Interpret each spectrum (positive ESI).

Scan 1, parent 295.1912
(209.117,100.0%) = C12H17O3+ (C5H10O lost)
(125.060,27.8%) = C7H9O2+ (C10H18O2 lost)
(127.112,25.5%) = C8H15O+ (C9H12O3 lost)
(95.086,23.4%) = C7H11+
(99.044,20.8%) = C5H7O2+ (C12H20O2 lost)
(121.101,20.3%)
(191.109,20.1%)
(123.081,18.9%)
(93.070,18.2%) = C7H9+
(107.086,18.0%) = C8H11+ (C9H16O4 lost)
(163.112,17.8%) = C11H15O+ (C6H12O3 lost)
(295.193,16.0%) = precursor
(109.065,16.0%) = C7H9O+ (C10H18O3 lost)
(210.120,15.0%)
(125.096,14.3%)
(119.086,14.1%) = C9H11+ (C8H16O4 lost)
(81.070,13.9%) = C6H9+
(277.184,13.4%)
(133.101,13.2%)
(97.065,12.9%) = C6H9O+ (C11H18O3 lost)
(149.096,12.4%)
(99.081,12.2%) = C6H11O+ (C11H16O3 lost)
(97.029,12.0%) = C5H5O2+ (C12H22O2 lost)
(145.101,11.9%) = C11H13+ (C6H14O4 lost)
(155.109,11.4%)
(105.070,11.0%) = C8H9+ (C9H18O4 lost)
(111.082,10.9%)
(181.122,10.8%) = C11H17O2+ (C6H10O2 lost)
(151.112,10.6%) = C10H15O+ (C7H12O3 lost)
(109.102,10.2%) = C8H13+ (C9H14O4 lost)
(95.049,9.8%) = C6H7O+
(135.117,9.5%) = C10H15+ (C7H12O4 lost)
(121.065,9.3%) = C8H9O+ (C9H18O3 lost)
(259.170,8.9%) = C17H23O2+ (2 H2O lost)
(135.081,8.9%)
(167.109,8.6%)
Annotation: C17H27O4+; most likely C17H26O4 as [M+H]+. No structure assigned. Elutes at 3.5 min.

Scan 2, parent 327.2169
(163.112,100.0%) = C11H15O+ (C7H16O4 lost)
(249.184,76.0%) = C16H25O2+ (C2H6O3 lost)
(107.086,68.8%) = C8H11+
(127.112,51.1%) = C8H15O+
(93.070,45.3%) = C7H9+
(155.106,40.3%) = C9H15O2+ (C9H16O3 lost)
(119.087,37.3%)
(137.060,37.2%) = C8H9O2+ (C10H22O3 lost)
(95.086,37.2%) = C7H11+
(109.065,36.8%) = C7H9O+
(81.070,36.6%) = C6H9+
(125.096,35.3%)
(123.080,34.3%)
(99.044,32.9%) = C5H7O2+
(167.107,32.3%) = C10H15O2+ (C8H16O3 lost)
(121.101,32.2%)
(97.065,31.6%) = C6H9O+
(109.101,30.5%) = C8H13+
(133.101,29.9%)
(291.200,29.0%)
(99.081,27.8%) = C6H11O+
(105.070,26.6%) = C8H9+
(111.081,26.4%) = C7H11O+
(145.101,25.7%) = C11H13+ (C7H18O5 lost)
(85.065,25.6%) = C5H9O+
(95.051,25.0%)
(151.112,23.9%) = C10H15O+ (C8H16O4 lost)
(183.104,23.8%)
(83.050,22.1%)
(137.098,21.4%)
(153.093,21.4%)
(149.096,21.0%)
(135.117,19.6%) = C10H15+ (C8H16O5 lost)
(135.080,19.3%)
(164.115,19.3%)
(153.055,18.3%) = C8H9O3+ (C10H22O2 lost)
Annotation: C18H31O5+; most likely C18H30O5 as [M+H]+. No structure assigned. Elutes at 3.5 min.

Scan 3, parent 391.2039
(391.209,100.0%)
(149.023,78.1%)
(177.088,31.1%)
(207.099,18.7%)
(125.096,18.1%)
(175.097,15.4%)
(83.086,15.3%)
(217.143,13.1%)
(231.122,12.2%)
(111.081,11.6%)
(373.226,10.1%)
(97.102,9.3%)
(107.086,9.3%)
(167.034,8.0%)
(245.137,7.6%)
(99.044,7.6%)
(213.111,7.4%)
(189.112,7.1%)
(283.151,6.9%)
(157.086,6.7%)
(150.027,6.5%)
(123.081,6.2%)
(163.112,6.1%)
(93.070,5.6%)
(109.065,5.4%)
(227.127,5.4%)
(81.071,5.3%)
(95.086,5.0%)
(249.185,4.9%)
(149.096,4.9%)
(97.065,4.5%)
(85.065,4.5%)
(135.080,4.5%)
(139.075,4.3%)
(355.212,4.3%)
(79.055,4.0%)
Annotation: By mass alone: 163.112 C11H15O+, 157.086 C8H13O3+, 139.075 C8H11O2+, 111.081 C7H11O+, 109.065 C7H9O+, 107.086 C8H11+, 99.044 C5H7O2+, 97.102 C7H13+, 97.065 C6H9O+, 95.086 C7H11+, 93.070 C7H9+, 85.065 C5H9O+, 83.086 C6H11+, 79.055 C6H7+. Elutes at 3.5 min.

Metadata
Listed for the study as a whole: Homo sapiens, environmental samples
Acquired on: Orbitrap (Q-Exactive)
Preparation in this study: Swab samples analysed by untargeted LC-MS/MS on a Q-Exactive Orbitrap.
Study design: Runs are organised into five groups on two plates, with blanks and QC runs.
Sample metadata: material: swab
